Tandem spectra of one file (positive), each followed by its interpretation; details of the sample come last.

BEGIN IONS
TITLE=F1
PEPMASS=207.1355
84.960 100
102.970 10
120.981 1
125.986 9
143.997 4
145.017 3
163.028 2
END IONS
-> Composition C11H20NaO2+; not identified further. This ion alone may not settle the call. Much of the strong signal is not assigned to this ion. Elutes at 8.8 min. Collision energy 40.

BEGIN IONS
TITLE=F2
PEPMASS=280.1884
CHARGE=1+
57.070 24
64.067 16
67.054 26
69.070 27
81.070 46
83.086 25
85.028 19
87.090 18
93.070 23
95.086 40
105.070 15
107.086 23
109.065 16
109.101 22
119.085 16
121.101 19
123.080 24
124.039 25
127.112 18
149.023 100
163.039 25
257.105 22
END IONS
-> Low-mass fragments fit 127.112 C8H15O+, 109.101 C8H13+, 95.086 C7H11+, 85.028 C4H5O2+, 83.086 C6H11+, 81.070 C6H9+, 69.070 C5H9+, 67.054 C5H7+, 57.070 C4H9+. Tentative formulas, best first: C14H27NNaO3+, score 0.14. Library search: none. Elutes at 8.7 min. Collision energy 40.

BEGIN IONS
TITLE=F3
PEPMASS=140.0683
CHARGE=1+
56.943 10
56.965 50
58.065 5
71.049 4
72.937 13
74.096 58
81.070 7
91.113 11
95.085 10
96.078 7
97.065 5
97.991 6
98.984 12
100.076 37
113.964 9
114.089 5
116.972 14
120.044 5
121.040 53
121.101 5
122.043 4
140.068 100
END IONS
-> Composition C5H11NNaO2+; not identified further. This ion alone may not settle the call. Much of the strong signal is not assigned to this ion. Elutes at 8.8 min. Collision energy 40.

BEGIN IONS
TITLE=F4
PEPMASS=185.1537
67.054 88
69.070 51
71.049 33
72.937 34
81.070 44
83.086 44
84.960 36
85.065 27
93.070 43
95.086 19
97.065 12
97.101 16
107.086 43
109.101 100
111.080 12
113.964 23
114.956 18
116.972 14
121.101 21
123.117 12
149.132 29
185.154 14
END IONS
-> Ion C11H21O2+, likely [M+H]+ of C11H20O2; structure open. (p = 0.89). Elutes at 8.8 min. Collision energy 40.
Peaks: m/z 67.054 C5H7+ (loss of C6H14O2); m/z 69.070 C5H9+ (loss of C6H12O2); m/z 71.049 C4H7O+ (loss of C7H14O); m/z 81.070 C6H9+ (loss of C5H12O2); m/z 83.086 C6H11+ (loss of C5H10O2); m/z 85.065 C5H9O+ (loss of C6H12O); m/z 93.070 C7H9+ (loss of C4H12O2); m/z 95.086 C7H11+ (loss of C4H10O2); m/z 97.065 C6H9O+ (loss of C5H12O); m/z 97.101 C7H13+ (loss of C4H8O2); m/z 107.086 C8H11+ (loss of C3H10O2); m/z 109.101 C8H13+ (loss of C3H8O2); m/z 111.080 C7H11O+ (loss of C4H10O); m/z 121.101 C9H13+ (loss of C2H8O2); m/z 123.117 C9H15+ (loss of C2H6O2); m/z 149.132 C11H17+ (loss of 2 H2O); m/z 185.154 precursor

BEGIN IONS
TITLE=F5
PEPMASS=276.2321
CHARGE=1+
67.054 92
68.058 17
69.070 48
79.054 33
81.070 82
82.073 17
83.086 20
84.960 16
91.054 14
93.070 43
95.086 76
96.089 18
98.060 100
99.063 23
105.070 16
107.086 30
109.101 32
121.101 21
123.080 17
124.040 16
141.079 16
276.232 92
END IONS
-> Low-mass fragments fit 123.080 C8H11O+, 121.101 C9H13+, 109.101 C8H13+, 107.086 C8H11+, 105.070 C8H9+, 98.060 C5H8NO+, 95.086 C7H11+, 93.070 C7H9+, 91.054 C7H7+, 83.086 C6H11+, 81.070 C6H9+, 79.054 C6H7+, 69.070 C5H9+, 67.054 C5H7+. No confident formula. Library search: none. Elutes at 8.7 min. Collision energy 40.

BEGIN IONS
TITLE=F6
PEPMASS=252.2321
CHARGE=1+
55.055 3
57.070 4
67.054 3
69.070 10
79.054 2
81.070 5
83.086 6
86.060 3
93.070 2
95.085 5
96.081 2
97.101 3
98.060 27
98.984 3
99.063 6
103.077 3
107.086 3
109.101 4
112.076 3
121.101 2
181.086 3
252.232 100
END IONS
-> Low-mass fragments fit 121.101 C9H13+, 112.076 C6H10NO+, 109.101 C8H13+, 107.086 C8H11+, 98.060 C5H8NO+, 97.101 C7H13+, 96.081 C6H10N+, 95.085 C7H11+, 93.070 C7H9+, 86.060 C4H8NO+, 83.086 C6H11+, 81.070 C6H9+, 79.054 C6H7+, 69.070 C5H9+, 67.054 C5H7+, 57.070 C4H9+, 55.055 C4H7+. No confident formula. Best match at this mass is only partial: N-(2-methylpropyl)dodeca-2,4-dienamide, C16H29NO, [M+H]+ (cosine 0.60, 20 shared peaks). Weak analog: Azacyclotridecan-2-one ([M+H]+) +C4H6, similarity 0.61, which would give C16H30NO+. Elutes at 8.7 min. Collision energy 40.

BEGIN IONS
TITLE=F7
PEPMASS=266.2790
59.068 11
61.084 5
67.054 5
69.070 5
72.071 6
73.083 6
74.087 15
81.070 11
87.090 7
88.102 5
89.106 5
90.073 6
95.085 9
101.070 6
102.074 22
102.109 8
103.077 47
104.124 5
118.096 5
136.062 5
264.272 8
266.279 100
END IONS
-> No confident formula. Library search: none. Elutes at 8.7 min. Collision energy 40.

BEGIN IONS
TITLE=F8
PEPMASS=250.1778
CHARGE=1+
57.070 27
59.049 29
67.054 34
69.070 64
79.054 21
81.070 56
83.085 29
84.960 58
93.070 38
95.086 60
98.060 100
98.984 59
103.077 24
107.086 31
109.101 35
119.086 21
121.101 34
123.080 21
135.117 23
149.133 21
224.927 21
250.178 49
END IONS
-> Low-mass fragments fit 109.101 C8H13+, 98.060 C5H8NO+, 95.086 C7H11+, 83.085 C6H11+, 81.070 C6H9+, 69.070 C5H9+, 67.054 C5H7+, 59.049 C3H7O+, 57.070 C4H9+. Tentative formulas, best first: C13H25NNaO2+, score 0.14. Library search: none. Elutes at 8.8 min. Collision energy 40.

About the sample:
Sample origin: Caenorhabditis elegans
Treatment: heat shock
Method: positive mode
Extract: Unfractionated
Project: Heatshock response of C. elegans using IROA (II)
